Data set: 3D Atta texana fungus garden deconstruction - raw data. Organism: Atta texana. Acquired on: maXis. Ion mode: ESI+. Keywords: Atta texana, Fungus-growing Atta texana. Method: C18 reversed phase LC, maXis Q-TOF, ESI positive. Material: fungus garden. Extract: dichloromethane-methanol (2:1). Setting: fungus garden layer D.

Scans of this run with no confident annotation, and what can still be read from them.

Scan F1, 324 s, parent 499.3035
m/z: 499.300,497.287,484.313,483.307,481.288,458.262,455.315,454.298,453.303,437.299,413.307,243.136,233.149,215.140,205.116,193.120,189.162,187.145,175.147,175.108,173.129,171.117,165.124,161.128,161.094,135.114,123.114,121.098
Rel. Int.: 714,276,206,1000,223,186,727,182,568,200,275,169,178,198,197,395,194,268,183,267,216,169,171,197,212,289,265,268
Losses from the precursor: CO2 to 455.315. Fragments with one fitting formula: 171.117 C13H15+. Formula: undetermined. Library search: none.

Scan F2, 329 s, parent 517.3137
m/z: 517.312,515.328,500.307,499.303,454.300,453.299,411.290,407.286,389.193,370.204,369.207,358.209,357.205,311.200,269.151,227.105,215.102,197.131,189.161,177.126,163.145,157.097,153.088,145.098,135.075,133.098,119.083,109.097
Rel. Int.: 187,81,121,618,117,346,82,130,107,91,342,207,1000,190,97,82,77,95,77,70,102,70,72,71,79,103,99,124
C30H45O7+; most likely C30H44O7 as [M+H]+. No structure assigned.
Annotated peaks: 197.131 C15H17+ | 311.200 C21H27O2+ | 357.205 C22H29O4+ | 369.207 C23H29O4+ | 411.290 C27H39O3+ | 453.299 C29H41O4+ | 499.303 C30H43O6+ | 517.312 precursor

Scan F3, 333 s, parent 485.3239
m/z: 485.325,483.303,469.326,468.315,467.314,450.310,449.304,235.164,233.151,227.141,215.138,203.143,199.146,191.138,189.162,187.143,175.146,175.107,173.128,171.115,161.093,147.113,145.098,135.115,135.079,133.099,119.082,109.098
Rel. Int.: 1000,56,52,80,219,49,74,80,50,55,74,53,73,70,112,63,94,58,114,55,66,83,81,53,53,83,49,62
Ion formula C30H45O5+; adduct and structure open. A better scan would help confirm this.

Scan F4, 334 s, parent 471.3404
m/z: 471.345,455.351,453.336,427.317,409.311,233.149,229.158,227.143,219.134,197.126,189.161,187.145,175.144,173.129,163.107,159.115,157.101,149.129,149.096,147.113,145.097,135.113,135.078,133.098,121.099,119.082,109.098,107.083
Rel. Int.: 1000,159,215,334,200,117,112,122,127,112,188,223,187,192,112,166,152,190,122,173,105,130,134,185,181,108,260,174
Fragments with one fitting formula: 163.107 C6H15N2O3+, 157.101 C12H13+, 149.096 C10H13O+, 135.113 C5H15N2O2+. Formula: undetermined. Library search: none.

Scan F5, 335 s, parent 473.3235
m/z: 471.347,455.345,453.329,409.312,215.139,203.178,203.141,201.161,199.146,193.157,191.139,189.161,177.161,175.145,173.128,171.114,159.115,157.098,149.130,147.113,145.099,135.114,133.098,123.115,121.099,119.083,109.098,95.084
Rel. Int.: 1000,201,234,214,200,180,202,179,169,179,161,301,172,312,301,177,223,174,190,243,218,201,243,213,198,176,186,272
Tentative composition C29H45O5+. A better scan would help confirm this. Much of the strong signal is not assigned to this ion.

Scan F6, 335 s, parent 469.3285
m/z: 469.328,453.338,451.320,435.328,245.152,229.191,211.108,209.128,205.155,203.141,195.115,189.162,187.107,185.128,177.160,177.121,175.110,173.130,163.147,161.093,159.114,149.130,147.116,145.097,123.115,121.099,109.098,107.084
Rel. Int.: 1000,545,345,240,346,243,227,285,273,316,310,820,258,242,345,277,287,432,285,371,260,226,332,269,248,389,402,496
Losses from the precursor: H2O to 451.320. Fragments with one fitting formula: 163.147 C12H19+. Formula: undetermined. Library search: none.

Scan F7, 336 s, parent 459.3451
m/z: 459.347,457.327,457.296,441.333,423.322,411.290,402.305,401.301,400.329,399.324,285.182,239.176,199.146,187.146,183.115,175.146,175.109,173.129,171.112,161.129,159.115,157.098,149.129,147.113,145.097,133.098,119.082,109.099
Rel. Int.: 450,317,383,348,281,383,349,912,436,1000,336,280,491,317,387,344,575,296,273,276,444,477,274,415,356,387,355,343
Ion formula C29H47O4+; adduct and structure open. A better scan would help confirm this. Much of the strong signal is not assigned to this ion.

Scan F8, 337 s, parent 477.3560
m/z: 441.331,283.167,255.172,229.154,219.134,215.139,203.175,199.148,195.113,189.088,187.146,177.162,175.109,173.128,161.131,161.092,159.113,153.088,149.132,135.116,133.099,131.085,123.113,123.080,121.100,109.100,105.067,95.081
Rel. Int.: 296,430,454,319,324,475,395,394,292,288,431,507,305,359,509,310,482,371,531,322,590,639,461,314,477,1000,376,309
Tentative composition C29H49O5+. Much of the strong signal is not assigned to this ion.

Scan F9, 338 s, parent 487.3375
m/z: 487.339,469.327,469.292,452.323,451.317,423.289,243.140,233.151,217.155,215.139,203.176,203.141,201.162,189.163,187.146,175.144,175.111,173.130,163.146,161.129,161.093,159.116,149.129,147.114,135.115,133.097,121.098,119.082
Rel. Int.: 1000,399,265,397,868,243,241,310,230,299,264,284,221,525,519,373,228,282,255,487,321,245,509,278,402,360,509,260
Losses from the precursor: H2O to 469.327, 2 H2O to 451.317. Fragments with one fitting formula: 159.116 C12H15+. Candidate ion formulas, none certain: C28H48NaO5+ 0.08. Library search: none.

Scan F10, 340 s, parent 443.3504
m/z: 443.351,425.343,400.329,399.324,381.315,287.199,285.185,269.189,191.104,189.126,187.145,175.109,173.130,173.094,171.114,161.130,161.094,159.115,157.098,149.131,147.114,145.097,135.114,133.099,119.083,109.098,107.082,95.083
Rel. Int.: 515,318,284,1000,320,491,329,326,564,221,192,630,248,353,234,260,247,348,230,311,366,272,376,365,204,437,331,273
Tentative composition C29H47O3+. Another ion of the same compound would help confirm this. Much of the strong signal is not assigned to this ion.

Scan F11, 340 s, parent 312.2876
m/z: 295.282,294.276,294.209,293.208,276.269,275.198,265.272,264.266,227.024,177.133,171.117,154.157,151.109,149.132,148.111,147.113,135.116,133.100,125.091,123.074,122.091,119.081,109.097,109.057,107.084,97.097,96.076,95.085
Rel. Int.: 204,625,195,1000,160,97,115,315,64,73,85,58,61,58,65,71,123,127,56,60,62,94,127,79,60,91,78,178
Ion formula C19H38NO2+; adduct and structure open. Much of the strong signal is not assigned to this ion.

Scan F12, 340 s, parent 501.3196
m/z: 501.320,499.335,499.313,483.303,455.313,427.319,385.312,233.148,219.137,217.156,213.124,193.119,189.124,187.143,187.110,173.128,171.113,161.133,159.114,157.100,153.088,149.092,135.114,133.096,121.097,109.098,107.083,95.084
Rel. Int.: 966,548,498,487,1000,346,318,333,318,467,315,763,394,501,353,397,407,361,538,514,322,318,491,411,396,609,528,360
Tentative composition C30H45O6+. Much of the strong signal is not assigned to this ion.

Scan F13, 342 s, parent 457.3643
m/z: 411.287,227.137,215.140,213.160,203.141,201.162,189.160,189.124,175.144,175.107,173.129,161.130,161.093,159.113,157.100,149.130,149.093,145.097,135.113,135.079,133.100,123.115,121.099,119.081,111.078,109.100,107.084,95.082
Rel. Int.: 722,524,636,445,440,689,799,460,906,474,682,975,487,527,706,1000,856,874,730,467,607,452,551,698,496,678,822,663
Tentative composition C28H50NaO3+.
Annotated peaks: 111.078 C5H12NaO+ | 135.079 C9H11O+ | 149.093 C8H14NaO+ | 157.100 C12H13+ | 161.093 C9H14NaO+ | 189.124 C11H18NaO+ | 203.141 C12H20NaO+ | 215.140 C13H20NaO+

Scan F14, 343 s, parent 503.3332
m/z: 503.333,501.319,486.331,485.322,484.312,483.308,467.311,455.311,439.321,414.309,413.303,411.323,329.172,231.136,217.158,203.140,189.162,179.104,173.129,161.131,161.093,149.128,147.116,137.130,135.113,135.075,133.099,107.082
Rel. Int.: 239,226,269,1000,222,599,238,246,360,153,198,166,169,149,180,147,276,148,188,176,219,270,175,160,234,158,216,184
Tentative composition C28H48NaO6+.
Annotated peaks: 147.116 C11H15+ | 161.093 C9H14NaO+ | 179.104 C9H16NaO2+ | 203.140 C12H20NaO+ | 217.158 C15H21O+ | 231.136 C13H20NaO2+ | 329.172 C18H26NaO4+ | 414.309 C25H43NaO3+• | 455.311 C27H44NaO4+ | 485.322 C28H46NaO5+ | 486.331 C28H47NaO5+• | 503.333 precursor

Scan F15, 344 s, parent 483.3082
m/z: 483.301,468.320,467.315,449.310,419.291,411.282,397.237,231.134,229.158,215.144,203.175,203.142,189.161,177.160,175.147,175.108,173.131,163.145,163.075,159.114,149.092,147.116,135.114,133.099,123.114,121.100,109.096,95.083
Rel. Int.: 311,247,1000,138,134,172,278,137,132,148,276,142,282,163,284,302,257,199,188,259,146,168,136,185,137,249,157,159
Tentative composition C30H43O5+. May be an in-source fragment. Much of the strong signal is not assigned to this ion.

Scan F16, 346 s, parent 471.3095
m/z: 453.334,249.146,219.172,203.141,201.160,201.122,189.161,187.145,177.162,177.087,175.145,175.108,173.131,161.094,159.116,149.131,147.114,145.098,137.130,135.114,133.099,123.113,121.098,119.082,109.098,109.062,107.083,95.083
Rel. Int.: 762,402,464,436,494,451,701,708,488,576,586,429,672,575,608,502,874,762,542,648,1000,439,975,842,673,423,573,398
Ion formula C29H43O5+; adduct and structure open. A better scan would help confirm this. Much of the strong signal is not assigned to this ion.

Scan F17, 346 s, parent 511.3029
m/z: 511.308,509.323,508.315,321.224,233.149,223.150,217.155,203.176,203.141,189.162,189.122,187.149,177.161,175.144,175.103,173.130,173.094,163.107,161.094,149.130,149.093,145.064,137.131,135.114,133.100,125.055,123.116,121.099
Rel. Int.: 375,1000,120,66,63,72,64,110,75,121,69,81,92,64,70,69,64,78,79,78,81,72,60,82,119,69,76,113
Tentative composition C29H44NaO6+.

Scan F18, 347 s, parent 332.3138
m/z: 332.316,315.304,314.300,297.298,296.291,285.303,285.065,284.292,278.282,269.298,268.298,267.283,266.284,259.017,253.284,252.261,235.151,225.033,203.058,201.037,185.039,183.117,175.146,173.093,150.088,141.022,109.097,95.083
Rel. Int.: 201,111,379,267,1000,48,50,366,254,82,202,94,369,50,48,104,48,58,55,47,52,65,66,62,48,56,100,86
Ion formula C19H42NO3+; adduct and structure open. A better scan would help confirm this.

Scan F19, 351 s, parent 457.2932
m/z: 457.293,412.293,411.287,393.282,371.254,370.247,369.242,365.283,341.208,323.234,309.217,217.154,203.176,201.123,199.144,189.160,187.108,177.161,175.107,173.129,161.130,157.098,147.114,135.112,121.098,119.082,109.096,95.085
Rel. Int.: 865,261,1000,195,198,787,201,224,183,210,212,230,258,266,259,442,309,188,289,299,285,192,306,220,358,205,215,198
Ion formula C28H41O5+; adduct and structure open. A better scan would help confirm this. Much of the strong signal is not assigned to this ion.
